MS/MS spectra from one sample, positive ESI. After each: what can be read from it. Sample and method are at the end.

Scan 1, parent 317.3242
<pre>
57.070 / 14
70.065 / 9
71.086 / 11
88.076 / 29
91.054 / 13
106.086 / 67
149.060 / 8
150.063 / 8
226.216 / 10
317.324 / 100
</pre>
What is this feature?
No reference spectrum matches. Formula: undetermined. Small ions: 106.086 C4H12NO2+, 91.054 C7H7+, 88.076 C4H10NO+, 71.086 C5H11+, 70.065 C4H8N+, 57.070 C4H9+. Possible markers: 91.054 (benzyl or tropylium). Retention 6.1 min.

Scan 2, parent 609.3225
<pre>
97.101 / 3 (C7H13+)
109.101 / 4 (C8H13+)
125.096 / 8 (C8H13O+)
189.112 / 5 (C9H17O4+)
195.099 / 10 (C9H16NaO3+)
211.094 / 14 (C9H16NaO4+)
227.127 / 9 (C12H19O4+)
421.219 / 23 (C21H34NaO7+)
437.214 / 10 (C21H34NaO8+)
609.323 / 100 (C30H50NaO11+ precursor)
</pre>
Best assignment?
Best ion formula, uncertain: C30H50NaO11+. Retention 6.1 min.

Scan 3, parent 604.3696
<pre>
67.054 / 13 (C5H7+)
97.101 / 28 (C7H13+)
109.101 / 23 (C8H13+)
125.096 / 49 (C8H13O+)
189.112 / 59 (C9H17O4+)
227.128 / 100 (C12H19O4+)
397.221 / 27 (C21H33O7+)
399.237 / 54 (C21H35O7+)
415.231 / 23 (C21H35O8+)
569.331 / 27 (C30H49O10+ loss of H2O + NH3)
</pre>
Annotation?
Best ion formula, uncertain: C30H54NO11+. Retention 6.1 min.

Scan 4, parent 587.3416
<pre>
67.054 / 23 (C5H7+)
97.101 / 42 (C7H13+)
109.101 / 33 (C8H13+)
125.096 / 69 (C8H13O+)
189.112 / 82 (C9H17O4+)
227.128 / 100 (C12H19O4+)
397.222 / 28 (C21H33O7+)
399.238 / 56 (C21H35O7+)
415.232 / 22 (C21H35O8+)
569.331 / 29 (C30H49O10+ loss of H2O)
</pre>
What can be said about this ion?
Best ion formula, uncertain: C30H51O11+. Retention 6.1 min.

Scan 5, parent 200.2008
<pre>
57.070 / 6 (C4H9+)
71.086 / 3 (C5H11+)
74.060 / 2 (C3H8NO+)
81.070 / 2 (C6H9+)
88.076 / 10 (C4H10NO+)
95.085 / 2 (C7H11+)
102.091 / 6 (C5H12NO+ loss of C7H14)
128.951 / 3
146.961 / 3
200.201 / 100 (C12H26NO+ precursor)
</pre>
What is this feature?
[M+H]+ of C12H25NO; a weak lead is Dodecanamide, CCCCCCCCCCCC(N)=O or something close to it. Retention 6.2 min.
Candidates for C12H25NO [M+H]+, with the chance of each: Dodecanamide, CCCCCCCCCCCC(N)=O (0.62); other (0.38)

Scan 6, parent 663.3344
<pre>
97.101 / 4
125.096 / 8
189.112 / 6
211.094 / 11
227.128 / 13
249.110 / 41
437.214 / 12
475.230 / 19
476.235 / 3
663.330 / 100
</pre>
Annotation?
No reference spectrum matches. Formula: undetermined. Small ions: 125.096 C8H13O+, 97.101 C7H13+. Retention 6.2 min.

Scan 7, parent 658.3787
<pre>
59.049 / 19 (C3H7O+)
125.096 / 23 (C8H13O+)
131.070 / 18 (C6H11O3+)
163.112 / 19 (C11H15O+)
189.112 / 29 (C9H17O4+)
227.128 / 100 (C12H19O4+)
397.222 / 30 (C21H33O7+)
415.232 / 18 (C21H35O8+)
453.248 / 30 (C24H37O8+)
623.342 / 22 (C33H51O11+ loss of H2O + NH3)
</pre>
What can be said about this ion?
Best ion formula, uncertain: C33H56NO12+. This ion alone may not settle the call. Retention 6.2 min.

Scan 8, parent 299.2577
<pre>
57.070 / 35 (C4H9+)
71.086 / 39 (C5H11+)
81.070 / 42 (C6H9+)
83.085 / 31 (C6H11+)
95.085 / 44 (C7H11+)
97.101 / 29 (C7H13+)
99.092 / 88
100.076 / 100
239.237 / 62 (C16H31O+ loss of C2H4O2)
240.233 / 34
</pre>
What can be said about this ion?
The ion is C18H35O3+. Retention 6.2 min.
Candidates for C18H34O3 [M+H]+, with the chance of each: FA 18:1+1O, CCCCCCCCC1OC1CCCCCCCC(=O)O (0.08); 9-Oxooctadecanoic acid, CCCCCCCCCC(=O)CCCCCCCC(=O)O (0.03); other (0.89)

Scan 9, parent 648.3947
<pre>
97.101 / 33 (C7H13+)
125.096 / 54 (C8H13O+)
189.112 / 67 (C9H17O4+)
217.143 / 34 (C11H21O4+)
227.128 / 100 (C12H19O4+)
255.159 / 55 (C14H23O4+)
397.221 / 29 (C21H33O7+)
415.232 / 40 (C21H35O8+)
425.253 / 57 (C23H37O7+)
443.263 / 56 (C23H39O8+)
</pre>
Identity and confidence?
Best ion formula, uncertain: C32H58NO12+. Retention 6.2 min.

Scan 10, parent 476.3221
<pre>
83.085 / 14 (C6H11+)
101.060 / 100 (C5H9O2+)
111.044 / 13 (C6H7O2+)
125.096 / 24 (C8H13O+)
153.127 / 15 (C10H17O+)
175.097 / 14 (C8H15O4+)
189.112 / 29 (C9H17O4+)
271.190 / 17 (C15H27O4+)
441.284 / 23 (C24H41O7+ loss of H2O + NH3)
476.328 / 20
</pre>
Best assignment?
Best ion formula, uncertain: C24H46NO8+. This scan alone may not settle the call. Retention 6.2 min.

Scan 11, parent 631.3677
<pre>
97.101 / 43 (C7H13+)
125.096 / 72 (C8H13O+)
189.112 / 71 (C9H17O4+)
199.169 / 42 (C12H23O2+)
217.143 / 40 (C11H21O4+)
227.128 / 100 (C12H19O4+)
255.159 / 56 (C14H23O4+)
415.232 / 36 (C21H35O8+)
425.253 / 52 (C23H37O7+)
443.263 / 43 (C23H39O8+)
</pre>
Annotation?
Best ion formula, uncertain: C32H55O12+. Retention 6.2 min.

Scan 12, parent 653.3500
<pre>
97.101 / 3 (C7H13+)
125.096 / 5 (C8H13O+)
189.112 / 4 (C9H17O4+)
211.094 / 16 (C9H16NaO4+)
227.127 / 7 (C12H19O4+)
229.143 / 4 (C12H21O4+)
239.125 / 6 (C11H20NaO4+)
437.214 / 11 (C21H34NaO8+)
465.245 / 17 (C23H38NaO8+)
653.349 / 100 (C32H54NaO12+ precursor)
</pre>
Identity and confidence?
Ion C32H54NaO12+, likely [M+Na]+ of C32H54O12; structure open. Retention 6.2 min.

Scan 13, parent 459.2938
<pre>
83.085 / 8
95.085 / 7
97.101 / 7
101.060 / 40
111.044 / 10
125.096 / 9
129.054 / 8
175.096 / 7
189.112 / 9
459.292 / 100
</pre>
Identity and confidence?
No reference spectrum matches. Formula: undetermined. Small ions: 129.054 C6H9O3+, 125.096 C8H13O+, 111.044 C6H7O2+, 101.060 C5H9O2+, 97.101 C7H13+, 95.085 C7H11+, 83.085 C6H11+. Retention 6.2 min.

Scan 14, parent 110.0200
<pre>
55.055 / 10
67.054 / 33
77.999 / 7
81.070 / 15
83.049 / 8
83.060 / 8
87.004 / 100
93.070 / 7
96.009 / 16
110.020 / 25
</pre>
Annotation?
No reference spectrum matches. Formula: undetermined. Retention 6.2 min.

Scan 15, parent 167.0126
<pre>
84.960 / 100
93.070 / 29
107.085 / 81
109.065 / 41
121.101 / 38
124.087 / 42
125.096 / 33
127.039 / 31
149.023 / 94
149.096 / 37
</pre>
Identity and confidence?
Reads as inorganic or metal-containing ion. This scan alone may not settle the call. Retention 6.2 min.

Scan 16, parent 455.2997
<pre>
59.049 / 21 (C3H7O+)
81.070 / 29 (C6H9+)
93.070 / 22 (C7H9+)
95.085 / 31 (C7H11+)
199.169 / 100 (C12H23O2+)
200.172 / 20
221.153 / 29 (C14H21O2+)
231.138 / 33 (C15H19O2+)
249.148 / 37 (C15H21O3+)
255.232 / 46 (C16H31O2+)
</pre>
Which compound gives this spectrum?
Ion C25H43O7+, likely [M+H]+ of C25H42O7; structure open. Retention 6.2 min.

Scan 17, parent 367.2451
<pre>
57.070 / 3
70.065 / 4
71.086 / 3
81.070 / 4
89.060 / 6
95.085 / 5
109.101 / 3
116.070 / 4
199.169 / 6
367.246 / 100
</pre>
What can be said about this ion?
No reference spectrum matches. Formula: undetermined. Small ions: 116.070 C5H10NO2+, 109.101 C8H13+, 95.085 C7H11+, 89.060 C4H9O2+, 81.070 C6H9+, 71.086 C5H11+, 70.065 C4H8N+, 57.070 C4H9+. Possible markers: 89.060 (polyethylene glycol unit), 70.065 (proline immonium). Retention 6.2 min.

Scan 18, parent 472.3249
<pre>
72.081 / 83
81.070 / 80 (C6H9+)
83.085 / 69 (C6H11+)
86.096 / 56
95.085 / 100 (C7H11+)
97.101 / 54 (C7H13+)
107.085 / 63 (C8H11+)
109.101 / 67 (C8H13+)
121.101 / 56 (C9H13+)
249.148 / 63 (C15H21O3+)
</pre>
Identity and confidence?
The ion is C25H46NO7+. This scan alone may not settle the call. Retention 6.2 min.

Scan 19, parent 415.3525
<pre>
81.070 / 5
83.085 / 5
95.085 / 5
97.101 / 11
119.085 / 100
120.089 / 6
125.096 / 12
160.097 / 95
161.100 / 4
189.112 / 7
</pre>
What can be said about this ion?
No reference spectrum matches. Candidate ion formulas, none certain: C23H47N2O4+ (97% of fragment height). The first would be C23H46N2O4 as [M+H]+. If C23H47N2O4+: fragment formulas: 189.112 C9H17O4+, 160.097 C7H14NO3+, 125.096 C8H13O+, 119.085 C9H11+, 97.101 C7H13+, 95.085 C7H11+, 83.085 C6H11+, 81.070 C6H9+. Retention 6.2 min.

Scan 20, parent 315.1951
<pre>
98.096 / 20
105.033 / 14 (C7H5O+)
116.107 / 31
134.117 / 44
149.059 / 100 (C9H9O2+)
187.111 / 80 (C13H15O+)
199.111 / 6 (C14H15O+)
269.190 / 7 (C19H25O+ loss of CH2O2)
298.274 / 25
315.195 / 64 (C20H27O3+ precursor)
</pre>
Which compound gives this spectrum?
[M+H]+ of C20H26O3; probably CC(C)c1ccc2c(c1)C(=O)CC1C(C)(C(=O)O)CCCC21C or a near isomer. Class: Prenol lipids. Retention 6.3 min.

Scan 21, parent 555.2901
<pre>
57.070 / 22 (C4H9+)
71.086 / 20 (C5H11+)
85.101 / 15 (C6H13+)
89.060 / 14 (C4H9O2+)
95.085 / 21 (C7H11+)
98.984 / 20 (H4O4P+)
101.060 / 22 (C5H9O2+)
109.101 / 16 (C8H13+)
155.010 / 100 (C3H8O5P+)
313.273 / 64 (C19H37O3+)
</pre>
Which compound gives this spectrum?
Likely the lipid LPI 16:0 (C25H49O12P, [M+H-H2O]+). Retention 6.3 min.

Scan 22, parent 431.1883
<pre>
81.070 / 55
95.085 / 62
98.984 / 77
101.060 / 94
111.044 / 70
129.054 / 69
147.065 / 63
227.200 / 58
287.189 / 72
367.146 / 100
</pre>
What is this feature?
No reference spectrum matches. Formula: undetermined. Small ions: 147.065 C6H11O4+, 129.054 C6H9O3+, 111.044 C6H7O2+, 101.060 C5H9O2+, 95.085 C7H11+, 81.070 C6H9+. Retention 6.3 min.

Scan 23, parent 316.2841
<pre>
95.085 / 4 (C7H11+)
98.096 / 50 (C6H12N+)
116.107 / 70 (C6H14NO+)
134.117 / 100 (C6H16NO2+)
149.060 / 6
150.063 / 6
241.216 / 9 (C15H29O2+ loss of C3H9NO)
298.274 / 63 (C18H36NO2+ loss of H2O)
299.277 / 7
316.285 / 26 (C18H38NO3+ precursor)
</pre>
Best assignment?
[M+H]+ of C18H37NO3; probably N,N-bis(2-hydroxypropyl)dodecanamide, CCCCCCCCCCCC(=O)N(CC(C)O)CC(C)O or a near isomer. Class: Fatty Acyls. Retention 6.3 min.
Candidates for C18H37NO3 [M+H]+, with the chance of each: N,N-bis(2-hydroxypropyl)dodecanamide, CCCCCCCCCCCC(=O)N(CC(C)O)CC(C)O (0.76); other (0.24)

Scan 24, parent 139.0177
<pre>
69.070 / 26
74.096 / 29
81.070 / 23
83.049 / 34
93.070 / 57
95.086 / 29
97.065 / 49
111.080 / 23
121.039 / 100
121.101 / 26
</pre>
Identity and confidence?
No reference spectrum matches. Formula: undetermined. Retention 6.3 min.

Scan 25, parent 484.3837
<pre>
57.070 / 31 (C4H9+)
71.086 / 42 (C5H11+)
83.086 / 16 (C6H11+)
85.101 / 45 (C6H13+)
89.060 / 100 (C4H9O2+)
95.085 / 12 (C7H11+)
133.086 / 68 (C6H13O3+)
177.112 / 25 (C8H17O4+)
327.201 / 16 (C14H31O8+)
467.359 / 32 (C24H51O8+ loss of NH3)
</pre>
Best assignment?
[M+NH4]+ of C24H50O8; a weak lead is CCCCCCCCCCOCCOCCOCCOCCOCCOCCOCCO or something close to it. Class: Organooxygen compounds. Retention 6.3 min.
Candidates for C24H50O8 [M+NH4]+, with the chance of each: CCCCCCCCCCOCCOCCOCCOCCOCCOCCOCCO (0.65); other (0.35)

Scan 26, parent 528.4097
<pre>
57.070 / 28 (C4H9+)
71.086 / 42 (C5H11+)
83.085 / 14 (C6H11+)
85.101 / 44 (C6H13+)
89.060 / 100 (C4H9O2+)
133.086 / 67 (C6H13O3+)
177.112 / 25 (C8H17O4+)
229.216 / 10 (C14H29O2+)
371.226 / 10 (C16H35O9+)
511.384 / 20 (C26H55O9+ loss of NH3)
</pre>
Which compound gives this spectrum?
[M+NH4]+ of C26H54O9; a weak lead is CCCCCCCCCCOCCOCCOCCOCCOCCOCCOCCOCCO or something close to it. Class: Organooxygen compounds. Retention 6.3 min.
Candidates for C26H54O9 [M+NH4]+, with the chance of each: CCCCCCCCCCOCCOCCOCCOCCOCCOCCOCCOCCO (0.69); other (0.31)

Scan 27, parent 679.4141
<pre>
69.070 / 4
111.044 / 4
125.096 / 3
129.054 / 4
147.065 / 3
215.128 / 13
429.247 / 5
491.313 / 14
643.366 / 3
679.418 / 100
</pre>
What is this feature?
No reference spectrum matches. Formula: undetermined. Small ions: 147.065 C6H11O4+, 129.054 C6H9O3+, 125.096 C8H13O+, 111.044 C6H7O2+, 69.070 C5H9+. Retention 6.3 min.

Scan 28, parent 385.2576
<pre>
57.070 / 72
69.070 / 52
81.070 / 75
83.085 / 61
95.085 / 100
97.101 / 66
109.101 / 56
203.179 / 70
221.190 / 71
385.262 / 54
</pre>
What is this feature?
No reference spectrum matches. Formula: undetermined. Small ions: 109.101 C8H13+, 97.101 C7H13+, 95.085 C7H11+, 83.085 C6H11+, 81.070 C6H9+, 69.070 C5H9+, 57.070 C4H9+. Retention 6.4 min.

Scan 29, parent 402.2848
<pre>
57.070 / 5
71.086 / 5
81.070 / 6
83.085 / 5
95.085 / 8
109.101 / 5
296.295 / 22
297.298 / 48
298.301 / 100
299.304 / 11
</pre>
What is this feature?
The ion is C21H40NO6+. Much of the strong signal is not assigned to this ion. Retention 6.4 min.

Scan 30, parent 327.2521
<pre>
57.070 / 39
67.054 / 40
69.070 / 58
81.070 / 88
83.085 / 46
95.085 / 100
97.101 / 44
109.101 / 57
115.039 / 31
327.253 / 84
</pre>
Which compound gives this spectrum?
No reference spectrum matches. Formula: undetermined. Small ions: 115.039 C5H7O3+, 109.101 C8H13+, 97.101 C7H13+, 95.085 C7H11+, 83.085 C6H11+, 81.070 C6H9+, 69.070 C5H9+, 67.054 C5H7+, 57.070 C4H9+. Retention 6.4 min.

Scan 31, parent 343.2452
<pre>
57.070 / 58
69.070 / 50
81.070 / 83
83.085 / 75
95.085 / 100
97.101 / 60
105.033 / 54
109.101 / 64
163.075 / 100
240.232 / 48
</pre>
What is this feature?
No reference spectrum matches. Formula: undetermined. Small ions: 109.101 C8H13+, 97.101 C7H13+, 95.085 C7H11+, 83.085 C6H11+, 81.070 C6H9+, 69.070 C5H9+, 57.070 C4H9+. Retention 6.4 min.

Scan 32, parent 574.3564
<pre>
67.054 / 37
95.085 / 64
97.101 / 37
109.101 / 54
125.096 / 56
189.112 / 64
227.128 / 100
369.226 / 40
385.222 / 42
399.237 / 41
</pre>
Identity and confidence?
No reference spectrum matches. Candidate ion formulas, none certain: C29H52NO10+ (100% of fragment height). Small ions: 125.096 C8H13O+, 109.101 C8H13+, 97.101 C7H13+, 95.085 C7H11+, 67.054 C5H7+. Retention 6.4 min.

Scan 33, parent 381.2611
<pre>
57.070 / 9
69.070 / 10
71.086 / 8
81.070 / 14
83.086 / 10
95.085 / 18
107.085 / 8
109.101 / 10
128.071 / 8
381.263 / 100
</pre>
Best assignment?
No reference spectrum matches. Formula: undetermined. Small ions: 128.071 C6H10NO2+, 109.101 C8H13+, 107.085 C8H11+, 95.085 C7H11+, 83.086 C6H11+, 81.070 C6H9+, 71.086 C5H11+, 69.070 C5H9+, 57.070 C4H9+. Retention 6.4 min.

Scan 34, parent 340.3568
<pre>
71.086 / 13 (C5H11+)
81.070 / 6 (C6H9+)
83.085 / 4 (C6H11+)
95.085 / 8 (C7H11+)
99.080 / 18 (C6H11O+)
101.060 / 5
109.101 / 4 (C8H13+)
155.143 / 67 (C10H19O+)
186.222 / 5 (C12H28N+)
340.357 / 100 (C22H46NO+ precursor)
</pre>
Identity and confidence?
Best ion formula, uncertain: C22H46NO+. Retention 6.4 min.
Candidates for C22H46NO [M]+, with the chance of each: CCCCCCCCCC[N+](C)(C)CCCCC(=O)CCCCC (in silico) (0.15); other (0.85)

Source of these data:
Source given for the study: built environment
Mass spectrometer: Q Exactive
Study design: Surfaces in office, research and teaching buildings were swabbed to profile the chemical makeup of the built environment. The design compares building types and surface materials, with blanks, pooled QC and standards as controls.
Surface location: stair_handrail
Material: metal surface swab
Setting: research building
Method: C18 positive ESI Q Exactive Plus
Extract: 50% ethanol
Title: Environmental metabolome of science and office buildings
